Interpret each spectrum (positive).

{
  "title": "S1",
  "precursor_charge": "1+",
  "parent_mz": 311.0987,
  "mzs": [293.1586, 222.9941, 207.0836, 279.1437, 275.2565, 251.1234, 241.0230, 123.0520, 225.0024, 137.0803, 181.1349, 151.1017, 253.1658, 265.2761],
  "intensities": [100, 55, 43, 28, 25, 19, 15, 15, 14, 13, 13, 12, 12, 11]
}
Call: Likely siloxane background ion. This scan alone may not settle the call. RT 503 s.

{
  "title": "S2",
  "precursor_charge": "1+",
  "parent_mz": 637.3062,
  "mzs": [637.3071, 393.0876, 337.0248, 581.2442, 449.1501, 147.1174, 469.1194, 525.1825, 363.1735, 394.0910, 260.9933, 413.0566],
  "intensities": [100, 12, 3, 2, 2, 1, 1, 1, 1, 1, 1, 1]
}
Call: Mass differences fit C4H8 to 581.2442. Small ions: 147.1174 C11H15+. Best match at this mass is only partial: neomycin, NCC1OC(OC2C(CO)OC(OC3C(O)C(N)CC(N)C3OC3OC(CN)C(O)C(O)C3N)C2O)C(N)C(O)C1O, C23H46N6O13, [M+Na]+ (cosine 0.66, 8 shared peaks). RT 577 s.

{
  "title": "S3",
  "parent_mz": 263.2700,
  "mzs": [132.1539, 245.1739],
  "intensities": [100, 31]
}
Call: Ion formula probably C14H35N2O2+. This scan alone may not settle the call. Much of the strong signal is not assigned to this ion. RT 537 s.

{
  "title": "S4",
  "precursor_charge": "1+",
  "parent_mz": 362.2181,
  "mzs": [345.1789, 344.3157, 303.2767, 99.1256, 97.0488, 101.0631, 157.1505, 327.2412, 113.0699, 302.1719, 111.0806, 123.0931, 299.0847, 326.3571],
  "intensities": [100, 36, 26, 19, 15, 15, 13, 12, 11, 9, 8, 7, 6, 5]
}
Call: Composition C17H32NO7+; not identified further. This scan alone may not settle the call. RT 507 s.

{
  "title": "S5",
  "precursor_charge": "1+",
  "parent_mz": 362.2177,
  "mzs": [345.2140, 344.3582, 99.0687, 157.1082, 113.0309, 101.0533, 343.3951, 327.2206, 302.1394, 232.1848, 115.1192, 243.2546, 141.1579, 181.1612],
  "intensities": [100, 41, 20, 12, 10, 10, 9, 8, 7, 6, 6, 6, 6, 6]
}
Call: Composition C17H32NO7+; not identified further. This scan alone may not settle the call. RT 561 s.

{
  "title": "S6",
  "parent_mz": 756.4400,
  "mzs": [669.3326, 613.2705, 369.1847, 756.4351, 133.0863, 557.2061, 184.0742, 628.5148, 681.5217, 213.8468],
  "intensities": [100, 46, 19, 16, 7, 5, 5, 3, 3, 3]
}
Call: Small ions: 133.0863 C6H13O3+. Tentative formulas, best first: C35H66NO16+ (score 0.31, explains 68%). RT 495 s.

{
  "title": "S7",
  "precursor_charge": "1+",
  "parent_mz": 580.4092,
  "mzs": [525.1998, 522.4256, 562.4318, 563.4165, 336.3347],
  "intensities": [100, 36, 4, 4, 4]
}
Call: Ion formula probably C28H59N3O7P+. This scan alone may not settle the call. Much of the strong signal is not assigned to this ion. RT 471 s.

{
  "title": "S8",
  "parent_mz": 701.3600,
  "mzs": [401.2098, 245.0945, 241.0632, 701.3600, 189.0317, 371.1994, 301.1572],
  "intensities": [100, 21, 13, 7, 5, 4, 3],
  "label": ["C20H34O6P+", "C11H18O4P+", "C11H14O4P+", "precursor", "C7H10O4P+", "", ""]
}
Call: Ion formula probably C35H59O10P2+. RT 514 s.

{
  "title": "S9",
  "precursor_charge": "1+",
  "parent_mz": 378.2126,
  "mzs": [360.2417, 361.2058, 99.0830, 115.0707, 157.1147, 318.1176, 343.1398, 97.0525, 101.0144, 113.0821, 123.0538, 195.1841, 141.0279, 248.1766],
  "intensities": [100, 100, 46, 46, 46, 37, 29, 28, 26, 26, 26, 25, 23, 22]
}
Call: Ion formula probably C17H32NO8+. This scan alone may not settle the call. RT 499 s.

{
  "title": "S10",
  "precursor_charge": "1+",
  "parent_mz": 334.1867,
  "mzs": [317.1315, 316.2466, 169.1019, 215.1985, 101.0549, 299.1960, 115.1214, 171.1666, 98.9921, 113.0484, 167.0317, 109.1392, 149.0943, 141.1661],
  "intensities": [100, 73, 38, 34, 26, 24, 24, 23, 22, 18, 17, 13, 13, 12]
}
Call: Unassigned. RT 500 s.

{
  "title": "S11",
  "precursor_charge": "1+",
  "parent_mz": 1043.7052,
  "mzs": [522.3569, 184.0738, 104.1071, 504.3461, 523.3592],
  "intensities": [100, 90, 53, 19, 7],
  "label": ["", "C5H15NO4P+", "C5H14NO+", "", ""]
}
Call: Composition C52H105N2O14P2+; not identified further. Class: Glycerophospholipids. RT 469 s.

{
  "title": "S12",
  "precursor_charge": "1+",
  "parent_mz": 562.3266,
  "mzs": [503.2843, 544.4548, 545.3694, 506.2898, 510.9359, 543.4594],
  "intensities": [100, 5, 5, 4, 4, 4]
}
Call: Composition C26H54KNO7P+; not identified further. This scan alone may not settle the call. Much of the strong signal is not assigned to this ion. RT 553 s.

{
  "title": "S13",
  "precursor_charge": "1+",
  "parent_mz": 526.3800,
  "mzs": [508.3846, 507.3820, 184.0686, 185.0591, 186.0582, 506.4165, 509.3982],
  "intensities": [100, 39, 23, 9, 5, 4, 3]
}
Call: Ion formula probably C26H55NO7P+. What was isolated is the M+2 isotope of that ion. RT 556 s.

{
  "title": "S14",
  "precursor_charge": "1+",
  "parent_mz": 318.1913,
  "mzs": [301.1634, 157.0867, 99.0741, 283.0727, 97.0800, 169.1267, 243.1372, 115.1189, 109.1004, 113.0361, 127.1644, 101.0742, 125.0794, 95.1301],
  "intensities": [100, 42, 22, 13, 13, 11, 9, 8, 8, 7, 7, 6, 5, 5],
  "label": ["C15H25O6+ loss of NH3", "C8H13O3+ loss of C7H15NO3", "", "", "", "", "", "", "C8H13+", "", "", "", "", ""]
}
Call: Likely formula C15H24O6 ([M+NH4]+, ion C15H28NO6+). This scan alone may not settle the call. RT 521 s.

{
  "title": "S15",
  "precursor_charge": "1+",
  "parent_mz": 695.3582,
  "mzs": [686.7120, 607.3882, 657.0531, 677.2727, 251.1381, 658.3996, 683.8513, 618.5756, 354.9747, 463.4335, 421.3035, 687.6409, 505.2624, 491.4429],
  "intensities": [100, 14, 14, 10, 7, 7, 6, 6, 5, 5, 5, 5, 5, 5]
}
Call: Ion formula probably C35H57N2O8P2+. This ion alone may not settle the call. RT 482 s.

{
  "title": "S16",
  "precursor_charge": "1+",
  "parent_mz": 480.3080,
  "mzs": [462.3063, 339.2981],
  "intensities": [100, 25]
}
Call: Ion formula probably C23H47NO7P+. This scan alone may not settle the call. Much of the strong signal is not assigned to this ion. RT 485 s.

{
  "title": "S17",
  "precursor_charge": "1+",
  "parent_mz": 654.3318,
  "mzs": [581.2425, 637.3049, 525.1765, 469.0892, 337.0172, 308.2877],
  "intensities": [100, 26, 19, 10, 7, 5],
  "label": ["C29H43O8P2+ loss of C4H11N", "C33H51O8P2+ loss of NH3", "", "", "C18H11O3P2+", ""]
}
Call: Ion formula probably C33H54NO8P2+. RT 482 s.
Possible structures for C33H50O8P2 [M+NH4]+ (probability): CC(C)(C)c1ccc(OP2(=O)OCC3(CO2)COP(=O)(Oc2ccc(C(C)(C)C)cc2C(C)(C)C)OC3)c(C(C)(C)C)c1 0.33; not listed 0.67

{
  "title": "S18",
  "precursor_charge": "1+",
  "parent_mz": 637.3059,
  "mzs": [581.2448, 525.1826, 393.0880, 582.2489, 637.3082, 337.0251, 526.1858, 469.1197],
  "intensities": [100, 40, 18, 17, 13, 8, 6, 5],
  "label": ["C29H43O8P2+ loss of C4H8", "C25H35O8P2+ loss of C8H16", "C15H23O8P2+", "", "precursor", "", "", "C21H27O8P2+ loss of C12H24"]
}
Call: Ion formula probably C33H51O8P2+. RT 472 s.
Possible structures for C33H50O8P2 [M+H]+ (probability): CC(C)(C)c1ccc(OP2(=O)OCC3(CO2)COP(=O)(Oc2ccc(C(C)(C)C)cc2C(C)(C)C)OC3)c(C(C)(C)C)c1 0.47; not listed 0.53

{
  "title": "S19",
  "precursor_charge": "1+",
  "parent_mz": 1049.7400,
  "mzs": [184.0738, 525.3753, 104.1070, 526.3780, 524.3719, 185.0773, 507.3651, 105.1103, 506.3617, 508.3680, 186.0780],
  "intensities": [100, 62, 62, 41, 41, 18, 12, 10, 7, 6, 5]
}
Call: Ion formula probably C52H109N2O14P2+. What was isolated is the M+2 isotope of that ion. RT 551 s.

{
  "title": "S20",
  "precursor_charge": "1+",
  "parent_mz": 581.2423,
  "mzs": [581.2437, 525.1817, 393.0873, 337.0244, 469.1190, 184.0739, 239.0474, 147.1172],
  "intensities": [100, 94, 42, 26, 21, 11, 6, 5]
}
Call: Mass differences fit C4H8 to 525.1817. Tentative formulas, best first: C23H42NaO15+ (score 0.15, explains 100%). RT 489 s.

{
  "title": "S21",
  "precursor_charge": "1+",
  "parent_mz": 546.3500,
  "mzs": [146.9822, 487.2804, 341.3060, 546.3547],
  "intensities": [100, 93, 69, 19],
  "label": ["C2H5NaO4P+", "C23H45NaO7P+ loss of C3H9N", "C21H41O3+", "precursor"]
}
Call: Likely the lipid LPC 18:0 (C26H54NO7P, [M+Na]+). RT 526 s.

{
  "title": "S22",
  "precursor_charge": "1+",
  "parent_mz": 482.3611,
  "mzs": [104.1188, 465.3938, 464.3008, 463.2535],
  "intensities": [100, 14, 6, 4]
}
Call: Composition C24H53NO6P+; not identified further. This scan alone may not settle the call. Much of the strong signal is not assigned to this ion. RT 495 s.

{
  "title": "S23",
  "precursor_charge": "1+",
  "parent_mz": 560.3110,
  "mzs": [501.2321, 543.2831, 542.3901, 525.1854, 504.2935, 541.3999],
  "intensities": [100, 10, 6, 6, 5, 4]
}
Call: Composition C26H52KNO7P+; not identified further. This scan alone may not settle the call. Much of the strong signal is not assigned to this ion. RT 472 s.

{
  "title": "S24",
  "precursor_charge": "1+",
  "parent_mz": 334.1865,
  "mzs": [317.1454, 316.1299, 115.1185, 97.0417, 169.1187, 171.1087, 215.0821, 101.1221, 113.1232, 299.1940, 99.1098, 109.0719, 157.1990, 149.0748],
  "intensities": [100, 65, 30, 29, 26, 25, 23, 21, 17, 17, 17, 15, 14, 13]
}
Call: Ion formula probably C15H28NO7+. This scan alone may not settle the call. RT 528 s.

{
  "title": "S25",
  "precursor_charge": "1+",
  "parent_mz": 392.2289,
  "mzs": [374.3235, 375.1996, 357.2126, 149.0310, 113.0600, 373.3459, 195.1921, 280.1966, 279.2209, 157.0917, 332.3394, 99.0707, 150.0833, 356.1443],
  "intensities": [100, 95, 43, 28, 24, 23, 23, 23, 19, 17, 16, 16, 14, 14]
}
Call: Small ions: 113.0600 C6H9O2+. RT 569 s.

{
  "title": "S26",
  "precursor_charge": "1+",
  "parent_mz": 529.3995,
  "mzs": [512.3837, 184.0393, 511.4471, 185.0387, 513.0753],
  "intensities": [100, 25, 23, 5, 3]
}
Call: Ion formula probably C32H53N2O4+. This scan alone may not settle the call. Much of the strong signal is not assigned to this ion. RT 473 s.

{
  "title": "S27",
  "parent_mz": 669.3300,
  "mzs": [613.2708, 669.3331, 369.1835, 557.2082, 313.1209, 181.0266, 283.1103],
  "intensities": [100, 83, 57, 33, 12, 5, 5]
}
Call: Mass differences fit C4H8 to 613.2708. Tentative formulas, best first: C41H46N2NaO5+ (score 0.35, explains 100%). RT 539 s.

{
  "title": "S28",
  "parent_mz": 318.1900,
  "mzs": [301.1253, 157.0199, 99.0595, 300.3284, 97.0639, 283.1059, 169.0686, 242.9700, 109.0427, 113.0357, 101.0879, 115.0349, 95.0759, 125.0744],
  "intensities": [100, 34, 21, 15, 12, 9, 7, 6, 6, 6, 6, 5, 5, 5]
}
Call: Composition C15H28NO6+; not identified further. This scan alone may not settle the call. Much of the strong signal is not assigned to this ion. RT 562 s.

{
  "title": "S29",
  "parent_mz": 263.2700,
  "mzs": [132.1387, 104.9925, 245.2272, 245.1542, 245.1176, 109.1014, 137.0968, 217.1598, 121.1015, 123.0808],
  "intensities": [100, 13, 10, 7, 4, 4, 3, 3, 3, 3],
  "label": ["C7H18NO+ loss of C7H17NO", "", "", "", "", "", "", "", "", ""]
}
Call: Ion formula probably C14H35N2O2+. RT 584 s.

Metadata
Acquired on: LTQ Velos ETD
Study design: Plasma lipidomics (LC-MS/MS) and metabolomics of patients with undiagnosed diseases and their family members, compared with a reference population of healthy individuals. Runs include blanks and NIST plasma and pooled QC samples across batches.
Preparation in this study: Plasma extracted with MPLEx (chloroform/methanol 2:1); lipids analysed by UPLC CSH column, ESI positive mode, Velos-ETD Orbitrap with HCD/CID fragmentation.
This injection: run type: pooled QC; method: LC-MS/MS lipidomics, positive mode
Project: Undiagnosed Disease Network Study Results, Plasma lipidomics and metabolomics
